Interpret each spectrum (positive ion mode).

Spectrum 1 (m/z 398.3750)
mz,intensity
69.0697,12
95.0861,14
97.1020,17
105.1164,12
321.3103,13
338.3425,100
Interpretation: Tentative composition C23H48N3O2+. Retention time: 179 s. CE 30.
Peak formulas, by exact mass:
69.0697: C5H9+
95.0861: C7H11+
97.1020: C7H13+
338.3425: C22H44NO+

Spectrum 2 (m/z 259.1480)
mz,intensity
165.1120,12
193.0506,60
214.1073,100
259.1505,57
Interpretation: Tentative composition C12H21N2O4+. What was isolated is the M+2 isotope of that ion. Retention time: 186 s. CE 30.

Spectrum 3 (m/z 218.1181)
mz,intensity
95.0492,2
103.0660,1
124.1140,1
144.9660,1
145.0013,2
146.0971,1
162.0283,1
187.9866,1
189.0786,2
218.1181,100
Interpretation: Tentative composition C13H16NO2+. Retention time: 179 s. CE 30.

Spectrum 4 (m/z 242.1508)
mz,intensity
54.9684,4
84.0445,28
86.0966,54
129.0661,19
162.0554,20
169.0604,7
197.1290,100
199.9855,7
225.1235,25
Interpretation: [M+H]+ of C11H19N3O3; a weak lead is CC(C)CC1NC(=O)C(CCC(N)=O)NC1=O or something close to it. Likely class: Carboxylic acids and derivatives. Retention time: 180 s. CE 30.
Peak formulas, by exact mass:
84.0445: C4H6NO+
86.0966: C5H12N+
129.0661: C5H9N2O2+
169.0604: C7H9N2O3+
197.1290: C10H17N2O2+
225.1235: C11H17N2O3+
Chance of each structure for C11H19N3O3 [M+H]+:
CC(C)CC1NC(=O)C(CCC(N)=O)NC1=O (62%)
3-(5-butan-2-yl-3,6-dioxopiperazin-2-yl)propanamide, CCC(C)C1NC(=O)C(CCC(N)=O)NC1=O (in silico) (3%)
other (35%)

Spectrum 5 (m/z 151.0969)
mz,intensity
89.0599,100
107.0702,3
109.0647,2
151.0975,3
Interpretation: Ion C6H15O4+, likely [M+H]+ of C6H14O4; structure open. Retention time: 183 s. CE 30.
Peak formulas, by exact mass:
89.0599: C4H9O2+
151.0975: C6H15O4+ (precursor)
Chance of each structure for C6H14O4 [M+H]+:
Triethylene glycol, OCCOCCOCCO (41%)
other (59%)

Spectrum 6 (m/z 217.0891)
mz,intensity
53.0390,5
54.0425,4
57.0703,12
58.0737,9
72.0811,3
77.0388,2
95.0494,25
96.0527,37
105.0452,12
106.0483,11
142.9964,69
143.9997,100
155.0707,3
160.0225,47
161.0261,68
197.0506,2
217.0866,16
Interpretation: Probably not a sample metabolite as such: magnesium adduct ion, MgC4H16N3O4Na+. Retention time: 179 s. CE 30.

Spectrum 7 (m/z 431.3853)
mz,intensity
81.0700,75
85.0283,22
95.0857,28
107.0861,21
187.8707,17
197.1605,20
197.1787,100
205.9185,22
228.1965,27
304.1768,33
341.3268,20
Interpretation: Small ions: 107.0861 C8H11+, 95.0857 C7H11+, 85.0283 C4H5O2+, 81.0700 C6H9+. Retention time: 187 s. CE 30.

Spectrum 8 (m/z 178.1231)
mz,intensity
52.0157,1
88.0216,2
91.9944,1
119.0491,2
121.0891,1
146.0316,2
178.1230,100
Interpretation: Tentative composition C11H16NO+. Retention time: 182 s. CE 30.

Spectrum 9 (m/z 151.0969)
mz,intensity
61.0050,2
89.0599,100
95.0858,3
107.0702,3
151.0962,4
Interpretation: Tentatively Triethylene glycol, OCCOCCOCCO (C6H14O4, [M+H]+). Likely class: Organooxygen compounds. Retention time: 180 s. CE 30.
Peak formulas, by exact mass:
89.0599: C4H9O2+
151.0962: C6H15O4+ (precursor)
Chance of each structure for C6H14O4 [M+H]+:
Triethylene glycol, OCCOCCOCCO (52%)
other (48%)

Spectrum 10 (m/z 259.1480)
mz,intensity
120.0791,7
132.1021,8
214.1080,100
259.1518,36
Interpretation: Tentative composition C12H21N2O4+. What was isolated is the M+2 isotope of that ion. Retention time: 182 s. CE 30.

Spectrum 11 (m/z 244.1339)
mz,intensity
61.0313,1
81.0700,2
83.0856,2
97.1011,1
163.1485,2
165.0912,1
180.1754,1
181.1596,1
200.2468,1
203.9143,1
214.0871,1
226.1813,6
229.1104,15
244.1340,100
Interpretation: Ion C15H18NO2+, likely [M+H]+ of C15H17NO2; structure open. Retention time: 183 s. CE 30.
Peak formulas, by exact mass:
81.0700: C6H9+
83.0856: C6H11+
97.1011: C7H13+
165.0912: C10H13O2+
214.0871: C13H12NO2+
229.1104: C14H15NO2+•
244.1340: C15H18NO2+ (precursor)
Chance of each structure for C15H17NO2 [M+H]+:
4-methoxy-N-(4-methoxyphenyl)-N-methylaniline, COc1ccc(N(C)c2ccc(OC)cc2)cc1 (17%)
5,8-dimethoxy-1,2,3,4-tetrahydroacridine, COc1ccc(OC)c2nc3c(cc12)CCCC3 (5%)
other (78%)

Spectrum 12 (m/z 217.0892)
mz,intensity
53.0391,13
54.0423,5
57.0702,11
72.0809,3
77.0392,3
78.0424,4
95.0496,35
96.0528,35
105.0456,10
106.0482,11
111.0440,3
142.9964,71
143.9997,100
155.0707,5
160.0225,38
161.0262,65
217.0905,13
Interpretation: Probably not a sample metabolite as such: magnesium adduct ion, MgC4H16N3O4Na+. Retention time: 186 s. CE 30.

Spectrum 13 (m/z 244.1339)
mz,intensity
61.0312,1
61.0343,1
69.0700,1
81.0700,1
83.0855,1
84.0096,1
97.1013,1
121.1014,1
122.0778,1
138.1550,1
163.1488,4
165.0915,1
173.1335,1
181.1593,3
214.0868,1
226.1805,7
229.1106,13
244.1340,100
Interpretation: Ion C15H18NO2+, likely [M+H]+ of C15H17NO2; structure open. Retention time: 186 s. CE 30.
Peak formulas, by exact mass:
69.0700: C5H9+
81.0700: C6H9+
83.0855: C6H11+
97.1013: C7H13+
121.1014: C9H13+
165.0915: C10H13O2+
173.1335: C13H17+
214.0868: C13H12NO2+
229.1106: C14H15NO2+•
244.1340: C15H18NO2+ (precursor)
Chance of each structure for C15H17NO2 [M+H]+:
4-methoxy-N-(4-methoxyphenyl)-N-methylaniline, COc1ccc(N(C)c2ccc(OC)cc2)cc1 (17%)
5,8-dimethoxy-1,2,3,4-tetrahydroacridine, COc1ccc(OC)c2nc3c(cc12)CCCC3 (5%)
other (78%)

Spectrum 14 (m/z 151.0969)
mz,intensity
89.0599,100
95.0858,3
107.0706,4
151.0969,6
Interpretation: Tentatively Triethylene glycol, OCCOCCOCCO (C6H14O4, [M+H]+). Likely class: Organooxygen compounds. Retention time: 187 s. CE 30.
Peak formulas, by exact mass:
89.0599: C4H9O2+
151.0969: C6H15O4+ (precursor)
Chance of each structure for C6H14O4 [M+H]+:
Triethylene glycol, OCCOCCOCCO (52%)
other (48%)

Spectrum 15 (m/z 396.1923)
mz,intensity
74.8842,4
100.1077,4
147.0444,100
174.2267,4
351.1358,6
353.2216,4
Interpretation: The ion is C22H26N3O4+. This scan alone may not settle the call. Retention time: 182 s. CE 30.
Peak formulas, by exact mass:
147.0444: C9H7O2+
351.1358: C20H19N2O4+

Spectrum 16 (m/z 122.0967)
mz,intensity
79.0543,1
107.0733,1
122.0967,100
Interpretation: Ion C8H12N+, likely [M+H]+ of C8H11N; structure open. This scan alone may not settle the call. Retention time: 182 s. CE 30.
Peak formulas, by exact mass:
79.0543: C6H7+
107.0733: C7H9N+•
122.0967: C8H12N+ (precursor)
Chance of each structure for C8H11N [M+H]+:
2,4,6-Trimethylpyridine, Cc1cc(C)nc(C)c1 (33%)
2,5-Xylidine, Cc1ccc(C)c(N)c1 (14%)
other (53%)

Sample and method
Source: Homo sapiens
Acquired on: Thermo Q Exactive Plus Orbitrap
Method: HILIC, positive mode
Time: time point 15
Material: jejunum lumen supernatant
Run details: factor: Time point 15
Dataset: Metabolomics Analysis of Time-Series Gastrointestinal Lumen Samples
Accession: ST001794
